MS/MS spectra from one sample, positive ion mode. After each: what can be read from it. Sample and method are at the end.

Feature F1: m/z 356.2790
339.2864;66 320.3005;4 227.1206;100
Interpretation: The ion is C20H38NO4+. A better scan would help confirm this. Much of the strong signal is not assigned to this ion. RT = 14.9 min

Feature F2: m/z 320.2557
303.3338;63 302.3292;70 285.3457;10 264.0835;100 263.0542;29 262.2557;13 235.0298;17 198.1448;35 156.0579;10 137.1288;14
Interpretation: Tentative composition C18H35NNaO2+. Another ion of the same compound would help confirm this. Much of the strong signal is not assigned to this ion. RT = 15.1 min

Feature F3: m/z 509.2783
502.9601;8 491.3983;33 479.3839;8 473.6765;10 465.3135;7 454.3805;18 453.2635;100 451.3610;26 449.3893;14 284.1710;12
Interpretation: Tentative composition C29H43NaO4P+. Another ion of the same compound would help confirm this. RT = 15.1 min

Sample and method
Species: Homo sapiens
Acquired on: LTQ Orbitrap Velos
Run details: treatment: MERS-CoV expressing RFP infection; time: 12 hours; material: Calu-3 2B4 cells; method: lipidomics, positive mode
Project: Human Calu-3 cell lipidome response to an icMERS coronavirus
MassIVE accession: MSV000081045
